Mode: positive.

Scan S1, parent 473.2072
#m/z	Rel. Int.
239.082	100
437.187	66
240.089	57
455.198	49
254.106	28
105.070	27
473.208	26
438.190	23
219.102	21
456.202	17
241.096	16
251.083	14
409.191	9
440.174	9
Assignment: Likely formula C28H28N2O5 ([M+H]+, ion C28H29N2O5+). Retention 19.2 min.
Fragment ions: 473.208: C28H29N2O5+ (precursor); 455.198: C28H27N2O4+ loss of H2O; 437.187: C28H25N2O3+ loss of 2 H2O; 409.191: C27H25N2O2+ loss of CH2O2 + H2O; 254.106: C15H14N2O2+•; 251.083: C15H11N2O2+; 241.096: C11H15NO5+•; 240.089: C14H12N2O2+•; 239.082: C14H11N2O2+; 219.102: C13H15O3+; 105.070: C8H9+

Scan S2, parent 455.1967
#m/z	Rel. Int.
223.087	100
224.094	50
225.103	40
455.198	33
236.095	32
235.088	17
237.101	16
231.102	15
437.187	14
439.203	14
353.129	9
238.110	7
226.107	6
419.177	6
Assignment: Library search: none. Formula candidates: C28H27N2O4+ (85% of fragment height). If right, neutral C28H26N2O4, [M+H]+. Assuming C28H27N2O4+: main product ions: 437.187 C28H25N2O3+, 419.177 C28H23N2O2+, 353.129 C23H17N2O2+, 235.088 C15H11N2O+, 231.102 C14H15O3+, 225.103 C14H13N2O+, 223.087 C14H11N2O+. Neutral losses: H2O to 437.187. Retention 19.4 min.

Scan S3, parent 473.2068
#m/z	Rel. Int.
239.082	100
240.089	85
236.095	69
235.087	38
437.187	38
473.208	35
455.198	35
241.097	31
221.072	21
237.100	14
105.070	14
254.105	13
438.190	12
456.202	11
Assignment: Likely formula C28H28N2O5 ([M+H]+, ion C28H29N2O5+). Retention 19.8 min.
Fragment ions: 473.208: C28H29N2O5+ (precursor); 455.198: C28H27N2O4+ loss of H2O; 437.187: C28H25N2O3+ loss of 2 H2O; 254.105: C15H14N2O2+•; 240.089: C14H12N2O2+•; 239.082: C14H11N2O2+; 236.095: C15H12N2O+•; 235.087: C15H11N2O+; 221.072: C14H9N2O+; 105.070: C8H9+

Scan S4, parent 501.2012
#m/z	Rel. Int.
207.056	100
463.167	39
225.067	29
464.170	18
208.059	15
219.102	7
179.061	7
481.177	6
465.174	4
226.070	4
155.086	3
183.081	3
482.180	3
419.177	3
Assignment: Likely formula C29H28N2O6 ([M+H]+, ion C29H29N2O6+). This scan alone may not settle the call. Retention 19.9 min.
Fragment ions: 225.067: C13H9N2O2+; 219.102: C13H15O3+; 207.056: C13H7N2O+; 179.061: C12H7N2+

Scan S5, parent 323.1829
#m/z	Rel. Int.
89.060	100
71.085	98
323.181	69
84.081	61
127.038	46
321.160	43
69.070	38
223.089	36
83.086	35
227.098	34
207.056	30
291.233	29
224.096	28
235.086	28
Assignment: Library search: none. No confident formula. By mass alone: 89.060 C4H9O2+, 84.081 C5H10N+, 83.086 C6H11+, 71.085 C5H11+, 69.070 C5H9+. Possible markers: 89.060 (polyethylene glycol unit), 84.081 (lysine or pipecolate immonium). Retention 20.4 min.

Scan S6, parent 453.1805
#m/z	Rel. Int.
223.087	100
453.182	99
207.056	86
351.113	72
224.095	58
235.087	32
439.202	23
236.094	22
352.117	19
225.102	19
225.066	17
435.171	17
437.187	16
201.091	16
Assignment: Tentative composition C28H25N2O4+. Retention 20.4 min.
Fragment ions: 453.182: C28H25N2O4+ (precursor); 435.171: C28H23N2O3+ loss of H2O; 351.113: C23H15N2O2+; 236.094: C15H12N2O+•; 235.087: C15H11N2O+; 225.102: C14H13N2O+; 225.066: C13H9N2O2+; 224.095: C14H12N2O+•; 223.087: C14H11N2O+; 207.056: C13H7N2O+; 201.091: C13H13O2+

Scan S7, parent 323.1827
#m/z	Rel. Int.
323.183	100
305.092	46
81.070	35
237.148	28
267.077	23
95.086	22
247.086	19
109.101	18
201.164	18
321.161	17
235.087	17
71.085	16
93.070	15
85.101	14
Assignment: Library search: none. No confident formula. By mass alone: 109.101 C8H13+, 95.086 C7H11+, 93.070 C7H9+, 85.101 C6H13+, 81.070 C6H9+. Retention 20.8 min.

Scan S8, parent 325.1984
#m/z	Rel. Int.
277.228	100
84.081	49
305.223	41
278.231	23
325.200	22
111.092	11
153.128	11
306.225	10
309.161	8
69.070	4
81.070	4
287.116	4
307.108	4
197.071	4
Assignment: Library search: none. No confident formula. By mass alone: 153.128 C10H17O+, 111.092 C6H11N2+, 84.081 C5H10N+. Possible markers: 84.081 (lysine or pipecolate immonium). Retention 21.3 min.

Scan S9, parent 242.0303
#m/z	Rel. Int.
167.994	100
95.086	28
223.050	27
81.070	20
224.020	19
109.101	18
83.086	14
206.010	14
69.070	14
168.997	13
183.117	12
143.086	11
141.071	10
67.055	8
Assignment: [M+H]+ of C10H11NO2S2; a weak lead is 3-(1,3-benzothiazol-2-ylsulfanyl)propane-1,2-diol, OCC(O)CSc1nc2ccccc2s1 or something close to it. Class: Benzothiazoles. Retention 21.4 min.
Chance of each structure for C10H11NO2S2 [M+H]+: 3-(1,3-benzothiazol-2-ylsulfanyl)propane-1,2-diol, OCC(O)CSc1nc2ccccc2s1: 0.32; other: 0.68
Fragment ions: 224.020: C10H10NOS2+ loss of H2O; 206.010: C10H8NS2+ loss of 2 H2O; 167.994: C7H6NS2+ loss of C3H6O2; 95.086: C7H11+; 81.070: C6H9+; 69.070: C5H9+; 67.055: C5H7+

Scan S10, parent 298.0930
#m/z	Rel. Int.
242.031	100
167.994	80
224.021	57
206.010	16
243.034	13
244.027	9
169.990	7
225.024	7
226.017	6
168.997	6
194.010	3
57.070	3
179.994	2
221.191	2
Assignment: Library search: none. Formula candidates: C14H20NO2S2+ (55% of fragment height). Neutral losses: C4H8 to 242.031. Retention 21.5 min.

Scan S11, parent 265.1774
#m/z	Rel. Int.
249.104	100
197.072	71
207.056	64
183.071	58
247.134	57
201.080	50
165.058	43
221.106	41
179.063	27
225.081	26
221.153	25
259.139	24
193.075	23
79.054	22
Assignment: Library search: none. No confident formula. Retention 21.5 min.

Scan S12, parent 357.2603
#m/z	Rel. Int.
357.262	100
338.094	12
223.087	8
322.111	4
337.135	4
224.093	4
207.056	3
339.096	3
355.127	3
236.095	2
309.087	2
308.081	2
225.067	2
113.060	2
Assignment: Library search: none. No confident formula. By mass alone: 113.060 C6H9O2+. Retention 21.8 min.

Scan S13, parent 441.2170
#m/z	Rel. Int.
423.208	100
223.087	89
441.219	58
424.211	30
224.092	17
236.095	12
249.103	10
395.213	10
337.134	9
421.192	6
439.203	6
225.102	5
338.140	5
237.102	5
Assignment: Likely formula C28H28N2O3 ([M+H]+, ion C28H29N2O3+). Retention 21.9 min.
Fragment ions: 441.219: C28H29N2O3+ (precursor); 423.208: C28H27N2O2+ loss of H2O; 395.213: C27H27N2O+ loss of CH2O2; 337.134: C23H17N2O+; 249.103: C16H13N2O+; 237.102: C15H13N2O+; 236.095: C15H12N2O+•; 225.102: C14H13N2O+; 223.087: C14H11N2O+

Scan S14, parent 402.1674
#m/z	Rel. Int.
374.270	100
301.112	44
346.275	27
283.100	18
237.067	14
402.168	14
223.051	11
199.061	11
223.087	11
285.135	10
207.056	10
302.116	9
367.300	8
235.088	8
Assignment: Tentative composition C23H25NNaO4+. Another ion of the same compound would help confirm this. Much of the strong signal is not assigned to this ion. Retention 22.1 min.

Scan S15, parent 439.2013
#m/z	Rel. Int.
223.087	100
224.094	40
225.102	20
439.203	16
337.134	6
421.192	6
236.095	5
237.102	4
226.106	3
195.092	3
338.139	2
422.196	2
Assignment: Tentative composition C28H27N2O3+. Retention 22.3 min.
Fragment ions: 439.203: C28H27N2O3+ (precursor); 421.192: C28H25N2O2+ loss of H2O; 337.134: C23H17N2O+; 225.102: C14H13N2O+; 223.087: C14H11N2O+

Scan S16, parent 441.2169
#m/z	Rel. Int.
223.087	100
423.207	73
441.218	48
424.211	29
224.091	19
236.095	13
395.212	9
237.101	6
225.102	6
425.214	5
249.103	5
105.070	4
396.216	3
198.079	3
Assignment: Likely formula C28H28N2O3 ([M+H]+, ion C28H29N2O3+). Retention 22.4 min.
Fragment ions: 441.218: C28H29N2O3+ (precursor); 423.207: C28H27N2O2+ loss of H2O; 395.212: C27H27N2O+ loss of CH2O2; 249.103: C16H13N2O+; 236.095: C15H12N2O+•; 223.087: C14H11N2O+; 105.070: C8H9+

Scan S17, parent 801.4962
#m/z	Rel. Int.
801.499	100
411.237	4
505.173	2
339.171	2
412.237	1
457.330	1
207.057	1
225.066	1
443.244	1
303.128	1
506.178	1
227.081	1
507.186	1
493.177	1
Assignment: Tentative composition C40H74NaO14+. Another ion of the same compound would help confirm this. Retention 23.1 min.

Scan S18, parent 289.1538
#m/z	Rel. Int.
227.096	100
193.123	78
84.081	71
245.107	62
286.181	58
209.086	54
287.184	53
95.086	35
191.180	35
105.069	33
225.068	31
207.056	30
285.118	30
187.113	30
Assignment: Tentative composition C16H21N2O3+. This scan alone may not settle the call. Retention 23.3 min.

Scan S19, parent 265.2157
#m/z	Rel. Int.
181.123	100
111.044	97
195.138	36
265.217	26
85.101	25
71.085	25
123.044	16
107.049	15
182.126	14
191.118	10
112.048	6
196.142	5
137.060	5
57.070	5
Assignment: Tentatively Resorstatin, CCCCCCc1c(O)cc(CCCCC)cc1O (C17H28O2, [M+H]+). Class: Phenols. Retention 24.3 min.
Chance of each structure for C17H28O2 [M+H]+: Resorstatin, CCCCCCc1c(O)cc(CCCCC)cc1O: 0.57; 4-hexyl-5-pentylbenzene-1,2-diol, CCCCCCc1cc(O)c(O)cc1CCCCC: 0.03; other: 0.40
Fragment ions: 265.217: C17H29O2+ (precursor); 195.138: C12H19O2+ loss of C5H10; 181.123: C11H17O2+ loss of C6H12; 137.060: C8H9O2+; 123.044: C7H7O2+; 111.044: C6H7O2+; 107.049: C7H7O+; 85.101: C6H13+; 71.085: C5H11+; 57.070: C4H9+

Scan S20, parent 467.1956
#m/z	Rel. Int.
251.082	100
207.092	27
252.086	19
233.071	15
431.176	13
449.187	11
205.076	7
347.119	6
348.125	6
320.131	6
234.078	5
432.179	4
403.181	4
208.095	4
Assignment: Tentative composition C29H27N2O4+. Retention 24.4 min.
Fragment ions: 449.187: C29H25N2O3+ loss of H2O; 431.176: C29H23N2O2+ loss of 2 H2O; 403.181: C28H23N2O+ loss of CH2O2 + H2O; 347.119: C24H15N2O+; 251.082: C15H11N2O2+; 233.071: C15H9N2O+; 207.092: C14H11N2+; 205.076: C14H9N2+

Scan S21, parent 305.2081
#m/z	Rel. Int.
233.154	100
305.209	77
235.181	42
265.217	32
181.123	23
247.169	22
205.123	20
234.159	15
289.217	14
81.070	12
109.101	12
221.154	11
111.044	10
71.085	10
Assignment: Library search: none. No confident formula. By mass alone: 111.044 C6H7O2+, 109.101 C8H13+, 81.070 C6H9+, 71.085 C5H11+. Retention 24.4 min.

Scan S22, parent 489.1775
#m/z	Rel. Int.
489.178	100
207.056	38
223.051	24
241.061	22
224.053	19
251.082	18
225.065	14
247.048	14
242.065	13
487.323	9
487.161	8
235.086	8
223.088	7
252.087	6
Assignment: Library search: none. No confident formula. Retention 24.4 min.

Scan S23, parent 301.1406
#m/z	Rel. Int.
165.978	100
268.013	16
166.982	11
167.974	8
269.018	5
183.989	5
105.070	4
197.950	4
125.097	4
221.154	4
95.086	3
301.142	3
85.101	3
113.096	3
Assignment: Tentative composition C16H22NaO4+. This scan alone may not settle the call. Retention 25.7 min.

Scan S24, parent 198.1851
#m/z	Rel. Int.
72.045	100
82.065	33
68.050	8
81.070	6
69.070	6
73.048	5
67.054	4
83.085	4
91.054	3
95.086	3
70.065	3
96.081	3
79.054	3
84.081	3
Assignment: [M+H]+ of C12H23NO; a weak lead is (NE)-N-[(Z)-dodec-2-enylidene]hydroxylamine, CCCCCCCCCC=CC=NO or something close to it. Retention 26.0 min.
Chance of each structure for C12H23NO [M+H]+: (NE)-N-[(Z)-dodec-2-enylidene]hydroxylamine, CCCCCCCCCC=CC=NO: 0.58; other: 0.42
Fragment ions: 82.065: C5H8N+; 81.070: C6H9+; 72.045: C3H6NO+; 69.070: C5H9+; 68.050: C4H6N+; 67.054: C5H7+

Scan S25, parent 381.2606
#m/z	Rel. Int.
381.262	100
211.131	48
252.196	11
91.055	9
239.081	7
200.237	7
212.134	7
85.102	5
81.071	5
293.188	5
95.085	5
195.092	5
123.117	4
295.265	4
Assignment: Tentative composition C20H38NaO5+. Retention 26.7 min.
Fragment ions: 381.262: C20H38NaO5+ (precursor); 295.265: C19H35O2+ loss of CH3NaO3; 211.131: C10H20NaO3+; 123.117: C9H15+; 95.085: C7H11+; 91.055: C7H7+; 85.102: C6H13+; 81.071: C6H9+

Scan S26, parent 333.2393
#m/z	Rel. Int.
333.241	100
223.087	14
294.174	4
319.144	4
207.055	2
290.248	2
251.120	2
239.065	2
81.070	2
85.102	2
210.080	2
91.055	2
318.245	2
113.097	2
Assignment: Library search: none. No confident formula. By mass alone: 91.055 C7H7+, 85.102 C6H13+, 81.070 C6H9+. Retention 27.1 min.

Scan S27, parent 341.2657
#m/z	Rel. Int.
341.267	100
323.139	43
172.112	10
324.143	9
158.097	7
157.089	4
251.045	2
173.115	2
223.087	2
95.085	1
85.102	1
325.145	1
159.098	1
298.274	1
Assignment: Ion formula C18H38NaO4+; adduct and structure open. Another ion of the same compound would help confirm this. Retention 27.2 min.

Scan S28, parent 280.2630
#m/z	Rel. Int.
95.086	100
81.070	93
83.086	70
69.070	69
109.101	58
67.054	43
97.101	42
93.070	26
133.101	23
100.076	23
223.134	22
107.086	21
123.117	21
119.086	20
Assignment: A weak lead: FA 18:2 amide, C18H33NO, [M+H]+. Retention 28.2 min.
Fragment ions: 133.101: C10H13+; 123.117: C9H15+; 119.086: C9H11+; 109.101: C8H13+; 107.086: C8H11+; 100.076: C5H10NO+; 97.101: C7H13+; 95.086: C7H11+; 93.070: C7H9+; 83.086: C6H11+; 81.070: C6H9+; 69.070: C5H9+; 67.054: C5H7+

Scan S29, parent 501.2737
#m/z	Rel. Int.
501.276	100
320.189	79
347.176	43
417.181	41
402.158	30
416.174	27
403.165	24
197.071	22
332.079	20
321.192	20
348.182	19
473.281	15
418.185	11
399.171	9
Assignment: Likely formula C31H36N2O4 ([M+H]+, ion C31H37N2O4+). Retention 28.9 min.
Fragment ions: 501.276: C31H37N2O4+ (precursor); 473.281: C30H37N2O3+ loss of CO; 417.181: C25H25N2O4+ loss of C6H12; 416.174: C25H24N2O4+•; 403.165: C24H23N2O4+ loss of C7H14; 402.158: C24H22N2O4+•; 399.171: C25H23N2O3+; 347.176: C22H23N2O2+; 332.079: C19H12N2O4+•; 320.189: C21H24N2O+•; 197.071: C12H9N2O+

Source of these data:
Organism or sample type: Pseudomonas aurantiaca
Instrument: maXis
Preparation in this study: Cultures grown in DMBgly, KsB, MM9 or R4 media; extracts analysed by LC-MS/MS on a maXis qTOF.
This injection: strain: PB-St2; medium: KsB
Project: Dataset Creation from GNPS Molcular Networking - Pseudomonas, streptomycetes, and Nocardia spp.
